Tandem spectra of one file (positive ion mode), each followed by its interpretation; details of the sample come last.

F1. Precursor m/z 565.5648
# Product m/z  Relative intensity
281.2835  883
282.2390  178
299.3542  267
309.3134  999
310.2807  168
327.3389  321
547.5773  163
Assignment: [M+H]+ of C36H72N2O2; a weak lead is N-[2-(hexadecanoylamino)ethyl]octadecanamide, CCCCCCCCCCCCCCCCCC(=O)NCCNC(=O)CCCCCCCCCCCCCCC or something close to it. A better scan would help confirm this. Confidence 0.69. Elutes at 60.2 min.
Assigned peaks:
- 309.3134 C21H41O+
- 281.2835 C19H37O+
Chance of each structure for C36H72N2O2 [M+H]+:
- N-[2-(hexadecanoylamino)ethyl]octadecanamide, CCCCCCCCCCCCCCCCCC(=O)NCCNC(=O)CCCCCCCCCCCCCCC 69%
- none of these 31%

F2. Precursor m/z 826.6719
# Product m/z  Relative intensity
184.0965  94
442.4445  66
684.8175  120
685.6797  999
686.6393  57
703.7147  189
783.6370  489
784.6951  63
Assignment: Best ion formula, uncertain: C48H92NO9+. This ion alone may not settle the call. Elutes at 60.3 min.

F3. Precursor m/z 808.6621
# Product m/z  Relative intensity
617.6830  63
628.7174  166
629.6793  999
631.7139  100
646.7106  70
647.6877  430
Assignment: Tentatively the lipid HexCer 42:3;O2 (C48H89NO8, [M+H]+). A better scan would help confirm this. Confidence 0.58. Elutes at 60.3 min.

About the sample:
Organism or sample type: Mus musculus
Instrument: LTQ Orbitrap Velos
Preparation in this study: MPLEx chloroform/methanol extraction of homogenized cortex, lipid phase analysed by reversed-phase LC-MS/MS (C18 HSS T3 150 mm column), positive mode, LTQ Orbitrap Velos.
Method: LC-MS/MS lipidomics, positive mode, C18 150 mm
Strain: C57BL/6J
Material: brain cortex
Treatment: mock (PBS)
Extract: MPLEx chloroform/methanol, lipid phase
Time: 4 days
Dataset: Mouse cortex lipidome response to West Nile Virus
Keywords: omics, lipidomics, WNV
